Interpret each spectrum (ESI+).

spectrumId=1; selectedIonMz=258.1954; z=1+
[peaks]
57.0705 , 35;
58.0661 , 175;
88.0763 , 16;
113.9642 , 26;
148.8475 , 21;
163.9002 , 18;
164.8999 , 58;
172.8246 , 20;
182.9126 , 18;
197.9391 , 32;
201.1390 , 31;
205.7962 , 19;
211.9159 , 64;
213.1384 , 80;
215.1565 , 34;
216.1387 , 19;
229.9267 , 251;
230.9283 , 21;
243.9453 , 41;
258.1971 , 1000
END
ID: Precursor loses C2H7N to 213.1384. Fragments with one fitting formula: 57.0705 C4H9+. It comes off at 1143 s. CE 30.

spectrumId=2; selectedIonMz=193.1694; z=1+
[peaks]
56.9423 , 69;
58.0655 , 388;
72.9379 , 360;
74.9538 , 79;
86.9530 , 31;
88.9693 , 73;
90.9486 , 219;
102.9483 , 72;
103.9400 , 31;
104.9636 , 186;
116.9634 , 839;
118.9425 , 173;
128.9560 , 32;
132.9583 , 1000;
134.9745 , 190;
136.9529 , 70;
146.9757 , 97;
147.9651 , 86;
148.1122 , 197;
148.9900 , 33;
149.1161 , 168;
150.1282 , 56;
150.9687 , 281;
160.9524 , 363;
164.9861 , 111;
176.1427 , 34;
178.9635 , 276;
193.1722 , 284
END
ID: Fragments with one fitting formula: 150.1282 C10H16N+, 148.1122 C10H14N+, 58.0655 C3H8N+. The spectrum may be mixed. It comes off at 1141 s. CE 30.

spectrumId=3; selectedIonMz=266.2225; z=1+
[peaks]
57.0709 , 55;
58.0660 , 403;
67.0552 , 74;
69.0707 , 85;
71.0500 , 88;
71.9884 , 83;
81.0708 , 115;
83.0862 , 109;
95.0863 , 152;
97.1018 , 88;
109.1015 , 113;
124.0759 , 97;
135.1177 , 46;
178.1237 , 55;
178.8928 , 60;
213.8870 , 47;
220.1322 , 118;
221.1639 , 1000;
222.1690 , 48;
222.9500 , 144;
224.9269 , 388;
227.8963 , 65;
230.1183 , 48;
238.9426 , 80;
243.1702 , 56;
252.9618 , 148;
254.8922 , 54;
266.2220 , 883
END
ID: Fragments with one fitting formula: 124.0759 C7H10NO+, 109.1015 C8H13+, 97.1018 C7H13+, 95.0863 C7H11+, 83.0862 C6H11+, 71.0500 C4H7O+. It comes off at 1145 s. CE 30.

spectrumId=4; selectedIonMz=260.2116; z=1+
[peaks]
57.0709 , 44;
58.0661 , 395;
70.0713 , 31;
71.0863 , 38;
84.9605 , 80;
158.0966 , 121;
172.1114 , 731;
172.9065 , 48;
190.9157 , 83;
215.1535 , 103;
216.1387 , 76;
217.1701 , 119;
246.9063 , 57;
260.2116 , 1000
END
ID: Tentative composition C16H26N3+. This ion alone may not settle the call. It comes off at 1143 s. CE 30.

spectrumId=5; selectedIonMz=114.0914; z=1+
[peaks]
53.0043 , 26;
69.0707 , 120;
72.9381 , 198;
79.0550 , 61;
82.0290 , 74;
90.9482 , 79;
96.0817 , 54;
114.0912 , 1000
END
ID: Tentative composition C6H12NO+. This ion alone may not settle the call. It comes off at 1145 s. CE 30.

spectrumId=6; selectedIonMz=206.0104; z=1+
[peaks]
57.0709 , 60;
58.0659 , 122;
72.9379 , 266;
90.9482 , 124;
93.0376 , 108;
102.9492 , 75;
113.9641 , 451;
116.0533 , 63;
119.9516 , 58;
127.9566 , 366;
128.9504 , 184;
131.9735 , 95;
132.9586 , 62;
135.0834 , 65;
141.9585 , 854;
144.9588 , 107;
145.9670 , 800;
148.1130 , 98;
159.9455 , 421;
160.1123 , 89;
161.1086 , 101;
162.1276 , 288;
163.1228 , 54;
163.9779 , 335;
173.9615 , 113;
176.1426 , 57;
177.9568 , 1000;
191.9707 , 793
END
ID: Likely inorganic or metal-containing ion. Confidence 0.80. It comes off at 1141 s. CE 30.

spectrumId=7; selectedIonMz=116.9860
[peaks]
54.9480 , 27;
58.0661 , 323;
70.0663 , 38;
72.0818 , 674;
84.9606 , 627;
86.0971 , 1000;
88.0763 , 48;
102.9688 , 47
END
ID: Precursor loses CH4O to 84.9606. The spectrum may be mixed. It comes off at 1144 s. CE 30.

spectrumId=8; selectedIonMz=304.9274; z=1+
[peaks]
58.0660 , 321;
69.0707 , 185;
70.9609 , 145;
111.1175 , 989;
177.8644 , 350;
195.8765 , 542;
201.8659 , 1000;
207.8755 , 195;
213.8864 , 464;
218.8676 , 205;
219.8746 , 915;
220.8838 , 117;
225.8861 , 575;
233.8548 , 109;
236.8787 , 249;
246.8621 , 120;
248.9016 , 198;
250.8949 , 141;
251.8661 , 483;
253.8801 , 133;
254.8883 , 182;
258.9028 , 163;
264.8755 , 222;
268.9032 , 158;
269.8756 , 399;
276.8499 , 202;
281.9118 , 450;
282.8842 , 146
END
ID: Likely inorganic or metal-containing ion. Confidence 0.80. It comes off at 1145 s. CE 30.

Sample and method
Sample origin: Homo sapiens
Acquired on: Agilent 6545 QTOF
Preparation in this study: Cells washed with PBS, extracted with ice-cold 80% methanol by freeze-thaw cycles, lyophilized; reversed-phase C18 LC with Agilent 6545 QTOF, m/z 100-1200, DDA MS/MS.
Extract: 80% methanol
Strain: MDA-MB-231
Material: breast cancer cells
Genotype: control (empty vector)
This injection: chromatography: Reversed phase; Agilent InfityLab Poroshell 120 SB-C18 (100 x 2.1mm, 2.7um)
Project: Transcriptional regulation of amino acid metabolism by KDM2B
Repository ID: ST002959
